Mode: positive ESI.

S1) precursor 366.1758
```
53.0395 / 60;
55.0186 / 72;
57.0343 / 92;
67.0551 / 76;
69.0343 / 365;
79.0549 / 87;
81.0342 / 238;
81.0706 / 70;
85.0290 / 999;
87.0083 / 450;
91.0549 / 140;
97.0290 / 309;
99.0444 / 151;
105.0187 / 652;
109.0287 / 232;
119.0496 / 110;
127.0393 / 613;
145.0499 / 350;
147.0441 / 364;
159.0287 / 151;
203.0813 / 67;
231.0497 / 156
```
[M+NH4]+ of C15H24O9; a weak lead is CCC=CCCOC1OC(COC(=O)CC(=O)O)C(O)C(O)C1O or something close to it. (p = 0.51). Collision energy 27.5.
Assigned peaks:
- 53.0395 C4H5+
- 55.0186 C3H3O+
- 57.0343 C3H5O+
- 67.0551 C5H7+
- 69.0343 C4H5O+
- 79.0549 C6H7+
- 81.0342 C5H5O+
- 81.0706 C6H9+
- 85.0290 C4H5O2+
- 87.0083 C3H3O3+
- 91.0549 C7H7+
- 97.0290 C5H5O2+
- 99.0444 C5H7O2+
- 105.0187 C3H5O4+
- 109.0287 C6H5O2+
- 119.0496 C8H7O+
- 127.0393 C6H7O3+
- 145.0499 C6H9O4+
- 147.0441 C9H7O2+
- 159.0287 C6H7O5+
Chance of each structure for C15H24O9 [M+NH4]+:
- CCC=CCCOC1OC(COC(=O)CC(=O)O)C(O)C(O)C1O 0.43
- none of these 0.57

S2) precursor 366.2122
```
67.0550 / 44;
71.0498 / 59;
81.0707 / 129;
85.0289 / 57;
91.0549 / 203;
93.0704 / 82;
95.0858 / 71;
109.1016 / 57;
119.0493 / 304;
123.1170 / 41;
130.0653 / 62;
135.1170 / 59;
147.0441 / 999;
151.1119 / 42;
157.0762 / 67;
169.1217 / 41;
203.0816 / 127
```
Small ions: 157.0762 C10H9N2+, 135.1170 C10H15+, 130.0653 C9H8N+, 109.1016 C8H13+, 95.0858 C7H11+, 93.0704 C7H9+, 91.0549 C7H7+, 85.0289 C4H5O2+, 81.0707 C6H9+, 71.0498 C4H7O+. Commonly read as 91.0549 (benzyl or tropylium), though other structures fit. Collision energy 27.5.

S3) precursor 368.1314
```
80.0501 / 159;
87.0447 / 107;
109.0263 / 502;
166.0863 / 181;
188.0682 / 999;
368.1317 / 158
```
Tentative formulas, best first: C15H23NNaO8+ (score 0.64, explains 92%). The first would be C15H23NO8 as [M+Na]+. Assuming C15H23NNaO8+: main product ions: 188.0682 C9H11NNaO2+, 166.0863 C9H12NO2+, 109.0263 C4H6NaO2+, 87.0447 C4H7O2+, 80.0501 C5H6N+. Losses from the precursor: C6H12O6 to 188.0682. Collision energy 27.5.

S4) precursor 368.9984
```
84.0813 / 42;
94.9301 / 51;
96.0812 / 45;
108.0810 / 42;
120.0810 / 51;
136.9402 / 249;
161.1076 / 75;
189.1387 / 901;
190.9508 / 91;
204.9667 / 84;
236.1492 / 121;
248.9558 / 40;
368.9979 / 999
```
Small ions: 161.1076 C10H13N2+, 120.0810 C8H10N+. Collision energy 27.5.

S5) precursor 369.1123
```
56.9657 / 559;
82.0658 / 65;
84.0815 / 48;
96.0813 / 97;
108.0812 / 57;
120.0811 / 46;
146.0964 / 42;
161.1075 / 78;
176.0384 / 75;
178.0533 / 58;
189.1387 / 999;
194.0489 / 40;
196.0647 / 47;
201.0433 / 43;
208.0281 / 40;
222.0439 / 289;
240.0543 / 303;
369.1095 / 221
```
Small ions: 161.1075 C10H13N2+, 108.0812 C7H10N+, 96.0813 C6H10N+, 82.0658 C5H8N+. Collision energy 27.5.

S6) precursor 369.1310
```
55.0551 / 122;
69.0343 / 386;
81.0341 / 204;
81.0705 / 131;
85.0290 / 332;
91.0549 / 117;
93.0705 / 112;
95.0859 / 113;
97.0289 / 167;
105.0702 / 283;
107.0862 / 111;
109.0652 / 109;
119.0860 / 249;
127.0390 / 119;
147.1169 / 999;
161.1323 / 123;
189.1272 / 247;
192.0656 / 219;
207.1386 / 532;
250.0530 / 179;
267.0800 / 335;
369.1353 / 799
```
Small ions: 147.1169 C11H15+, 127.0390 C6H7O3+, 119.0860 C9H11+, 109.0652 C7H9O+, 107.0862 C8H11+, 105.0702 C8H9+, 97.0289 C5H5O2+, 95.0859 C7H11+, 93.0705 C7H9+, 91.0549 C7H7+, 85.0290 C4H5O2+, 81.0705 C6H9+, 81.0341 C5H5O+. Collision energy 27.5.

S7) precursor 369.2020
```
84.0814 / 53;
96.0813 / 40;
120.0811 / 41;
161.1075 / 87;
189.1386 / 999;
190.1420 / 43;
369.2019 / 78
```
Ion formula probably C18H29N2O6+. (p = 0.63). Collision energy 27.5.
Assigned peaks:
- 84.0814 C5H10N+
- 96.0813 C6H10N+
- 120.0811 C8H10N+
- 161.1075 C10H13N2+
- 189.1386 C12H17N2+ (C6H12O6 lost)
- 369.2019 precursor
Chance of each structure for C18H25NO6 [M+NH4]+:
- Retrorsine, CC=C1CC(C)C(O)(CO)C(=O)OCC2=CCN3CCC(OC1=O)C23 0.30
- none of these 0.70

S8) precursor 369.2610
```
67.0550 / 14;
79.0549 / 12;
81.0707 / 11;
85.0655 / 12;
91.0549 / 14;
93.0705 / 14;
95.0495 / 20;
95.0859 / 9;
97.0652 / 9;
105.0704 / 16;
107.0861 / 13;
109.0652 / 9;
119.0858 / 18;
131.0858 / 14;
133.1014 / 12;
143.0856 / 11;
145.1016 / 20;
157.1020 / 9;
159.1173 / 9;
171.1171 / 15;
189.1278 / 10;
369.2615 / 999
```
Tentative formulas, best first: C19H38NaO5+ (score 0.09, explains 86%). Small ions: 171.1171 C13H15+, 159.1173 C12H15+, 157.1020 C12H13+, 145.1016 C11H13+, 143.0856 C11H11+, 133.1014 C10H13+, 131.0858 C10H11+, 119.0858 C9H11+, 109.0652 C7H9O+, 107.0861 C8H11+, 105.0704 C8H9+, 97.0652 C6H9O+, 95.0859 C7H11+, 95.0495 C6H7O+, 93.0705 C7H9+, 91.0549 C7H7+, 85.0655 C5H9O+, 79.0549 C6H7+. Commonly read as 91.0549 (benzyl or tropylium), though other structures fit. Collision energy 27.5.

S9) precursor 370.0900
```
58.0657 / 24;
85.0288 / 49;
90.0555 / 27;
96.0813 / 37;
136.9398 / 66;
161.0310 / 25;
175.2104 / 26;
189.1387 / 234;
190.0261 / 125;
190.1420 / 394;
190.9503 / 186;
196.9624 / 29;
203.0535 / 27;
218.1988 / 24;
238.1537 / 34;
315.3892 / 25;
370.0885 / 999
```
Losses from the precursor: C6H12O6 to 190.0261. Small ions: 96.0813 C6H10N+, 90.0555 C3H8NO2+, 85.0288 C4H5O2+, 58.0657 C3H8N+. Collision energy 27.5.

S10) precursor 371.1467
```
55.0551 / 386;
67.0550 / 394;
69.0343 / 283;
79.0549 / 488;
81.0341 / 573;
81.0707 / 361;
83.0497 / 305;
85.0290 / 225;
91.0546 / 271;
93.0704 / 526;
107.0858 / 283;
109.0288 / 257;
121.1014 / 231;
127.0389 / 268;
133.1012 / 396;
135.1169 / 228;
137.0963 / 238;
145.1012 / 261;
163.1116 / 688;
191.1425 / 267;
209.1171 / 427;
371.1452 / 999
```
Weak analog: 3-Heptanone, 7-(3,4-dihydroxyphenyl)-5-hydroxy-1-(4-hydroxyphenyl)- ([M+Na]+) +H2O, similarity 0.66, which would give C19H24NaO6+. Tentative formulas, best first: C14H28O9P+ (score 0.39, explains 75%); C19H24NaO6+ (score 0.09, explains 75%). Small ions: 145.1012 C11H13+, 137.0963 C9H13O+, 135.1169 C10H15+, 133.1012 C10H13+, 127.0389 C6H7O3+, 121.1014 C9H13+, 109.0288 C6H5O2+, 107.0858 C8H11+, 93.0704 C7H9+, 91.0546 C7H7+, 85.0290 C4H5O2+, 83.0497 C5H7O+, 81.0341 C5H5O+, 79.0549 C6H7+. Commonly read as 91.0546 (benzyl or tropylium), though other structures fit. Collision energy 27.5.

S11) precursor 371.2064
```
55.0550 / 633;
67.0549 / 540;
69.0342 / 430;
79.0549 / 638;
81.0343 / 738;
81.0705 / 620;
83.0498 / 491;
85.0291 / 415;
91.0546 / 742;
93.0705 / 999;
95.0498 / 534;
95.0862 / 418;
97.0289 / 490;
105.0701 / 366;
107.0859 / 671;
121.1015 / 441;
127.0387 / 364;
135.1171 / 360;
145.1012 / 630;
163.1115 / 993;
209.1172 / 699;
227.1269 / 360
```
Ion formula probably C19H31O7+. (p = 0.78). Collision energy 27.5.
Assigned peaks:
- 55.0550 C4H7+
- 67.0549 C5H7+
- 69.0342 C4H5O+
- 79.0549 C6H7+
- 81.0343 C5H5O+
- 81.0705 C6H9+
- 83.0498 C5H7O+
- 85.0291 C4H5O2+
- 91.0546 C7H7+
- 93.0705 C7H9+
- 95.0498 C6H7O+
- 95.0862 C7H11+
- 97.0289 C5H5O2+
- 105.0701 C8H9+
- 107.0859 C8H11+
- 121.1015 C9H13+
- 127.0387 C6H7O3+
- 135.1171 C10H15+
- 145.1012 C11H13+
- 163.1115 C11H15O+
- 209.1172 C12H17O3+ (C7H14O4 lost)

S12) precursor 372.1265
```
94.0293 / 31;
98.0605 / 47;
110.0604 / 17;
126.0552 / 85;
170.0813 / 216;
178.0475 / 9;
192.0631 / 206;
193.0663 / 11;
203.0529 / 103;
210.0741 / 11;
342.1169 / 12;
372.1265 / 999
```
Ion formula probably C14H23NNaO9+. (p = 0.81). Collision energy 27.5.
Assigned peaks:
- 94.0293 C5H4NO+
- 98.0605 C5H8NO+
- 110.0604 C6H8NO+
- 126.0552 C6H8NO2+
- 170.0813 C8H12NO3+
- 178.0475 C7H9NNaO3+ (C7H14O6 lost)
- 192.0631 C8H11NNaO3+ (C6H12O6 lost)
- 203.0529 C6H12NaO6+ (C8H11NO3 lost)
- 210.0741 C8H13NNaO4+ (C6H10O5 lost)
- 342.1169 C13H21NNaO8+ (CH2O lost)
- 372.1265 precursor

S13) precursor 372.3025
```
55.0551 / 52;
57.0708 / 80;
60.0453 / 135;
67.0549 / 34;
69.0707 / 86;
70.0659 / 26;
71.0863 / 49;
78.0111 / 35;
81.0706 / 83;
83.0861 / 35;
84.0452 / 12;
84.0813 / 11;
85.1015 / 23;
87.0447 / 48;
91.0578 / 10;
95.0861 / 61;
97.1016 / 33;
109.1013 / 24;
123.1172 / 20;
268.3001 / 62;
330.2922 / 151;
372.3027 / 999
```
Losses from the precursor: C2H2O to 330.2922. Small ions: 123.1172 C9H15+, 109.1013 C8H13+, 97.1016 C7H13+, 95.0861 C7H11+, 87.0447 C4H7O2+, 85.1015 C6H13+, 84.0813 C5H10N+, 84.0452 C4H6NO+, 83.0861 C6H11+, 81.0706 C6H9+, 67.0549 C5H7+. Collision energy 27.5.

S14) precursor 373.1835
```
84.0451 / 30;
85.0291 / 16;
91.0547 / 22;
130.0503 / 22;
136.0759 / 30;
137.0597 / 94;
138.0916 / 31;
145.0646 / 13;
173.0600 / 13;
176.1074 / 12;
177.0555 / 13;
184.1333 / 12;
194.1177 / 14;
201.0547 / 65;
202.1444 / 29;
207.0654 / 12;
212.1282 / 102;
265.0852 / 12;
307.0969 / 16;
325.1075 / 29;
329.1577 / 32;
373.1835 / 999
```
Small ions: 138.0916 C8H12NO+, 136.0759 C8H10NO+, 130.0503 C5H8NO3+, 91.0547 C7H7+, 85.0291 C4H5O2+, 84.0451 C4H6NO+. Commonly read as 136.0759 (tyrosine immonium), 91.0547 (benzyl or tropylium), 84.0451 (glutamate or glutamine fragment), though other structures fit. Collision energy 27.5.

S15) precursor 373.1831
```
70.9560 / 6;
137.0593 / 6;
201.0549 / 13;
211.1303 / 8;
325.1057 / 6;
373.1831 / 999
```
Ion formula probably C16H30NaO8+. Collision energy 27.5.

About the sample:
Source given for the study: Lygodium japonicum
MS platform: Q Exactive
Dataset: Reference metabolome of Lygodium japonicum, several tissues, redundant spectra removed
